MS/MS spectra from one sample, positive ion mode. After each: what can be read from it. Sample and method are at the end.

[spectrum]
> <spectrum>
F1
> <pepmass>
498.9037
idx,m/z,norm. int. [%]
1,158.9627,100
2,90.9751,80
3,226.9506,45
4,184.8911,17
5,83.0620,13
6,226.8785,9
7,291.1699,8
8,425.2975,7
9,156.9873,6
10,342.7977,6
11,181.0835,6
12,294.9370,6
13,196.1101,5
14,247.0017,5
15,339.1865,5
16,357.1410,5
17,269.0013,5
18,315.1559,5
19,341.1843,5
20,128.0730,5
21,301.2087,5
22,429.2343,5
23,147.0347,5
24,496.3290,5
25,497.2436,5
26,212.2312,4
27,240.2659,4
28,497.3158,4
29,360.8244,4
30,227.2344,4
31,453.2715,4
Likely inorganic or metal-containing ion. Confidence 0.80. RT 419 s.

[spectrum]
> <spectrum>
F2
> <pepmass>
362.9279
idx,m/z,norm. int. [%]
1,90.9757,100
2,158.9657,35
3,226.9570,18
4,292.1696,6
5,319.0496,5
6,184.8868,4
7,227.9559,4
Likely inorganic or metal-containing ion. Confidence 0.80. RT 420 s.

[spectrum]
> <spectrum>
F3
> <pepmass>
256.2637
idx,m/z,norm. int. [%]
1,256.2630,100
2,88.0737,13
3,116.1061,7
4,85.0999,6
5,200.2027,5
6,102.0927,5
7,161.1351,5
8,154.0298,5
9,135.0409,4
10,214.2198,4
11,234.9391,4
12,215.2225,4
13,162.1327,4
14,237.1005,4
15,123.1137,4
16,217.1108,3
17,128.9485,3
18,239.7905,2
C16H34NO+; most likely C16H33NO as [M+H]+. No structure assigned. RT 415 s.

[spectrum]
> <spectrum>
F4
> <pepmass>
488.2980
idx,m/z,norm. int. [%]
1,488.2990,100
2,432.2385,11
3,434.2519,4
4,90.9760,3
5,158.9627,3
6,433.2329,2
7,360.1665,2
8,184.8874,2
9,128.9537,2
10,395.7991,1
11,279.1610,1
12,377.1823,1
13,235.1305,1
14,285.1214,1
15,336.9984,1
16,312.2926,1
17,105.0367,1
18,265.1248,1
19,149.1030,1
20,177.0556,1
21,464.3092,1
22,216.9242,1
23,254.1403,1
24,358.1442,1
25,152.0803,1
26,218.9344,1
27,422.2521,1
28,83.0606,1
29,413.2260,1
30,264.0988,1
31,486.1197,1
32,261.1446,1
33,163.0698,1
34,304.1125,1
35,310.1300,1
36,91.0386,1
Best ion formula, uncertain: C26H43NNaO6+. A better scan would help confirm this. RT 412 s.

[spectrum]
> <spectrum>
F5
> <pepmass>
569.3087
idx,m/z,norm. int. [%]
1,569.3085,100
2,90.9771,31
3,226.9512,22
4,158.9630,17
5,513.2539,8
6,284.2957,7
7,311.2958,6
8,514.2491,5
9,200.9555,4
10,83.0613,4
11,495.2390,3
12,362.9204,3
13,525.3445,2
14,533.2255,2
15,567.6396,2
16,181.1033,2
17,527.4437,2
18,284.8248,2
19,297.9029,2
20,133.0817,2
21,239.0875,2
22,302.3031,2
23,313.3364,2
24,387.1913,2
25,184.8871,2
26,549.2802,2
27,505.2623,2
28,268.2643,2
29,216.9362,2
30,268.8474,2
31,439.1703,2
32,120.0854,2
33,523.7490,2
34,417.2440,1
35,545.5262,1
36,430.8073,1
Best ion formula, uncertain: C31H46NaO8+. A better scan would help confirm this. RT 411 s.

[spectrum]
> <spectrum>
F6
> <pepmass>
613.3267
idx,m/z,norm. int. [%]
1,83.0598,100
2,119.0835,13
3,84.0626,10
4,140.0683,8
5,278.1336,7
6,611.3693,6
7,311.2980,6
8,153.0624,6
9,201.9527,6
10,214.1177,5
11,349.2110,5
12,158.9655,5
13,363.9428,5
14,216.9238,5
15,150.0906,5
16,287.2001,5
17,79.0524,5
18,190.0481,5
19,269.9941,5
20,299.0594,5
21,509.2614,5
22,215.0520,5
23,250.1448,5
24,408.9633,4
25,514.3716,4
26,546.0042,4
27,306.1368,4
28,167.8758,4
Best ion formula, uncertain: C34H37N12+. A better scan would help confirm this. Confidence 0.76. RT 414 s.

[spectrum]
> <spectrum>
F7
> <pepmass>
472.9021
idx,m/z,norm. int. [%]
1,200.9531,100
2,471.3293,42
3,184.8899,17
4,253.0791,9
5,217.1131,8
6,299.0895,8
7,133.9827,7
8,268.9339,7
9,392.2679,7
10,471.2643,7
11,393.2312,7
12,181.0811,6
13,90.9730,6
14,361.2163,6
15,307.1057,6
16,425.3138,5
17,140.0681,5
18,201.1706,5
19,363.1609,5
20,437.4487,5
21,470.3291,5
Likely inorganic or metal-containing ion. A better scan would help confirm this. Confidence 0.72. RT 420 s.

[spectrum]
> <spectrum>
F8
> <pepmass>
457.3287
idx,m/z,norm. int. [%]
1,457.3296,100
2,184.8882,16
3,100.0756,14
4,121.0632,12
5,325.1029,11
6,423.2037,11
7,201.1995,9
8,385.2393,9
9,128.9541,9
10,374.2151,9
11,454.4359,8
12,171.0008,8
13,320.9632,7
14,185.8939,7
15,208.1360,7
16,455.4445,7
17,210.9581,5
Best ion formula, uncertain: C27H46NaO4+. This ion alone may not settle the call. RT 414 s.

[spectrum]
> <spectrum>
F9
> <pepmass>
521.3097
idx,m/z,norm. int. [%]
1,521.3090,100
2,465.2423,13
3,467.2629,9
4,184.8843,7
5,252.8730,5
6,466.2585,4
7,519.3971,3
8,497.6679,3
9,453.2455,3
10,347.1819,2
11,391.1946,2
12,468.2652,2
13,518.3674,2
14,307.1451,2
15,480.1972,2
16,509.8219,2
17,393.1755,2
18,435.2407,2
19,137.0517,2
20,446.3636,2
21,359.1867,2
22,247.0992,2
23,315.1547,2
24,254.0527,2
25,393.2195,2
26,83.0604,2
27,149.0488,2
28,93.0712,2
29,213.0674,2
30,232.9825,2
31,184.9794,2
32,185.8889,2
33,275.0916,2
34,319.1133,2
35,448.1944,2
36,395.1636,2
Mass differences fit C5H8 to 453.2455. Small ions: 83.0604 C4H7N2+. RT 421 s.

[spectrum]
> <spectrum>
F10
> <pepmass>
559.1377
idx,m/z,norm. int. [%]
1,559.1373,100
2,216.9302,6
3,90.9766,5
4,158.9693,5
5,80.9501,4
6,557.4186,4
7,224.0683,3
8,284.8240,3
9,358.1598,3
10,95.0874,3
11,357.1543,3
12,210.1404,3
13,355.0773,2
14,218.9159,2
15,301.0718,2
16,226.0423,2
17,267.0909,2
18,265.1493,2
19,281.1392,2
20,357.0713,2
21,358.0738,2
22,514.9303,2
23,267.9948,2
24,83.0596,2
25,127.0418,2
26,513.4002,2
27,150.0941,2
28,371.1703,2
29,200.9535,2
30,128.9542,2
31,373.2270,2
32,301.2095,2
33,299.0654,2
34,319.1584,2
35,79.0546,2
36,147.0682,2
Small ions: 83.0596 C4H7N2+, 79.0546 C6H7+. RT 422 s.

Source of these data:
Organism: Cutibacterium acnes
MS platform: maXis
Preparation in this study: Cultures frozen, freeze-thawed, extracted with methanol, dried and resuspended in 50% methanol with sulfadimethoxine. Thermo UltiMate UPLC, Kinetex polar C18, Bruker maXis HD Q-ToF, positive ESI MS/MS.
Extract: methanol
Material: bacterial culture
Strain: Propionibacterium acnes HL110PA3
Time: 72 h anaerobic incubation
Method: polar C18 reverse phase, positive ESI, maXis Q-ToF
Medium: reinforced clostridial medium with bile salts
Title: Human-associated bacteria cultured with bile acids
